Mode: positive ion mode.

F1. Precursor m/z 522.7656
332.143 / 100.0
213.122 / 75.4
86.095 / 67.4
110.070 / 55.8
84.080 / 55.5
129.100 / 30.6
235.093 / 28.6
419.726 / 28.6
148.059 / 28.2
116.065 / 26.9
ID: Fragments with one fitting formula: 86.095 C5H12N+, 84.080 C5H10N+. Often a marker: 86.095 (leucine or isoleucine immonium), 84.080 (lysine or pipecolate immonium); isomers are possible. Eluted at 2.1 min.

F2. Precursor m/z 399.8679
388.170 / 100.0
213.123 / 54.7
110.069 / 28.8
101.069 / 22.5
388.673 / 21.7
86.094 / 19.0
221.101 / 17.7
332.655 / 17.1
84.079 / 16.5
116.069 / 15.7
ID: Fragments with one fitting formula: 116.069 C5H10NO2+, 101.069 C4H9N2O+. Eluted at 2.2 min.

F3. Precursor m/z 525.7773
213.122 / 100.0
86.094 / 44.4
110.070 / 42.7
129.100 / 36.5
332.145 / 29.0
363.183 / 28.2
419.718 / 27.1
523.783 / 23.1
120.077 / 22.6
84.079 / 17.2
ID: Fragments with one fitting formula: 84.079 C5H10N+. Often a marker: 84.079 (lysine or pipecolate immonium); isomers are possible. Eluted at 2.2 min.

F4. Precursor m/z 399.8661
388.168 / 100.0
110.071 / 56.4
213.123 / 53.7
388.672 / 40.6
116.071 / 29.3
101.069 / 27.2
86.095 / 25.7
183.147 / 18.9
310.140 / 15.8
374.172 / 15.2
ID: Fragments with one fitting formula: 116.071 C5H10NO2+, 101.069 C4H9N2O+, 86.095 C5H12N+. Often a marker: 86.095 (leucine or isoleucine immonium); isomers are possible. Eluted at 2.2 min.

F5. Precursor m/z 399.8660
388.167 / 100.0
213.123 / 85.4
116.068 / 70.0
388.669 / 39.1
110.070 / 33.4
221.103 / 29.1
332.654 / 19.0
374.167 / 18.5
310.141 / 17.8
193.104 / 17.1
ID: Unknown. Eluted at 2.2 min.

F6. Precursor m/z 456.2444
155.081 / 100.0 "C7H11N2O2+"
127.085 / 85.8 "C6H11N2O+"
456.244 / 57.1 "precursor"
286.142 / 33.8 "C17H20NO3+"
302.170 / 20.0
110.068 / 19.7
116.071 / 14.1
268.132 / 12.1 "C17H18NO2+"
86.057 / 11.7
86.093 / 11.1
ID: Ion C20H34N5O7+, likely [M+H]+ of C20H33N5O7; structure open. Eluted at 2.2 min.

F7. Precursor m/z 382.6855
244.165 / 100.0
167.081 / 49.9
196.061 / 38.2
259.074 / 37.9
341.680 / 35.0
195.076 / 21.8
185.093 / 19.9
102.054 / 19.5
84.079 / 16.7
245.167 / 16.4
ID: Fragments with one fitting formula: 102.054 C4H8NO2+, 84.079 C5H10N+. Often a marker: 84.079 (lysine or pipecolate immonium); isomers are possible. Eluted at 2.2 min.

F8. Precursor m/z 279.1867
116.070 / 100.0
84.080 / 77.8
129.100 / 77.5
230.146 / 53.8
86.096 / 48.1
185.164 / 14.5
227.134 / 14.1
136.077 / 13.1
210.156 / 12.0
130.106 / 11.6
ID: Fragments with one fitting formula: 86.096 C5H12N+, 84.080 C5H10N+. Often a marker: 86.096 (leucine or isoleucine immonium), 84.080 (lysine or pipecolate immonium); isomers are possible. Eluted at 2.2 min.

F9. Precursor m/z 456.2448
155.080 / 100.0 "C7H11N2O2+"
456.245 / 59.8 "precursor"
127.084 / 55.2
86.059 / 52.1 "C4H8NO+"
286.134 / 49.3 "C7H20N5O7+"
116.069 / 29.4 "C5H10NO2+"
302.172 / 29.4 "C18H24NO3+"
399.219 / 26.0 "C18H31N4O6+ (C2H3NO lost)"
129.103 / 23.8
171.074 / 20.9 "C5H9N5O2+•"
ID: Ion C20H34N5O7+, likely [M+H]+ of C20H33N5O7; structure open. A better scan would help confirm this. Eluted at 2.2 min.

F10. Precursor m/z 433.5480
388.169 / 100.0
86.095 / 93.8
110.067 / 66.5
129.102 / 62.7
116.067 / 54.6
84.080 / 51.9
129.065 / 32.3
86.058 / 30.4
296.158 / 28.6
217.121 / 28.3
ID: Fragments with one fitting formula: 129.102 C6H13N2O+, 86.095 C5H12N+, 84.080 C5H10N+. Often a marker: 86.095 (leucine or isoleucine immonium), 84.080 (lysine or pipecolate immonium); isomers are possible. Eluted at 2.2 min.

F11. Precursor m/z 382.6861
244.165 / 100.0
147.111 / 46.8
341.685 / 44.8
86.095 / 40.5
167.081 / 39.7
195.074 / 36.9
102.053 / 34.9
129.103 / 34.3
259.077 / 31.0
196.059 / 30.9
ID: Fragments with one fitting formula: 147.111 C6H15N2O2+, 102.053 C4H8NO2+, 86.095 C5H12N+. Often a marker: 86.095 (leucine or isoleucine immonium); isomers are possible. Eluted at 2.2 min.

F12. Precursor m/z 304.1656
205.098 / 100.0
188.070 / 81.5 "C11H10NO2+"
159.092 / 37.3 "C10H11N2+"
146.058 / 36.7 "C9H8NO+"
144.079 / 28.1 "C10H10N+"
130.062 / 26.5
132.081 / 23.3
304.164 / 21.7 "precursor"
287.136 / 21.2 "C16H19N2O3+ (NH3 lost)"
115.054 / 10.9 "C9H7+"
ID: Composition C16H22N3O3+; not identified further. Likely class: Carboxylic acids and derivatives. Eluted at 2.2 min.

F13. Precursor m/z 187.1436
84.080 / 100.0 "C5H10N+"
86.095 / 97.0 "C5H12N+"
129.101 / 42.5 "C6H13N2O+ (C3H6O lost)"
87.096 / 12.7
146.059 / 6.8
152.069 / 5.3
84.057 / 4.9
116.950 / 4.7
101.107 / 4.4 "C5H13N2+ (C4H6O2 lost)"
132.097 / 4.4
ID: Ion C9H19N2O2+, likely [M+H]+ of C9H18N2O2; structure open. Eluted at 2.3 min.

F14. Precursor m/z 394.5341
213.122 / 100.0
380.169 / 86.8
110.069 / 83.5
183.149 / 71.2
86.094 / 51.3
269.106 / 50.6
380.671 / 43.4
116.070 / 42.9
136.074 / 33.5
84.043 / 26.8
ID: Fragments with one fitting formula: 116.070 C5H10NO2+. Eluted at 2.3 min.

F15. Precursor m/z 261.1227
261.122 / 100.0 "precursor"
120.079 / 82.8 "C8H10N+"
116.070 / 30.5 "C5H10NO2+"
215.116 / 28.2 "C13H15N2O+ (CH2O2 lost)"
86.059 / 14.9 "C4H8NO+"
187.122 / 12.0 "C12H15N2+ (C2H2O3 lost)"
233.128 / 9.5 "C13H17N2O2+ (CO lost)"
170.069 / 8.7
86.096 / 4.5 "C5H12N+"
216.120 / 4.3
ID: [M+H]+ of C14H16N2O3; probably cyclo(-L-Phe-D-6-Hyp), O=C1C(Cc2ccccc2)N=C(O)C2(O)CCCN12 or a near isomer. Likely class: Carboxylic acids and derivatives. Eluted at 2.3 min.
Possible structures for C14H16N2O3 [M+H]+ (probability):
  cyclo(Phe-4-Hyp), O=C1C(Cc2ccccc2)N=C(O)C2CC(O)CN12 (0.30)
  cyclo(-L-Phe-D-6-Hyp), O=C1C(Cc2ccccc2)N=C(O)C2(O)CCCN12 (0.22)
  O=C1NC(Cc2ccccc2)C(=O)N2CCC(O)C12 (0.08)
  3S-hydroxylcyclo(S-Pro-S-Phe), O=C1NC(Cc2ccccc2)C(=O)N2C(O)CCC12 (0.06)
  not listed (0.34)

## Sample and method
Species named by the depositors: Homo sapiens
Mass spectrometer: maXis
Material: culture supernatant
Setting: anaerobic
Strain: Clostridium cadaveris CC44 001G
Extract: SPE, 100% methanol elution
Method: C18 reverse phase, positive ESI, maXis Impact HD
Medium: reinforced clostridial medium
Dataset: HMP cultures full set
Repository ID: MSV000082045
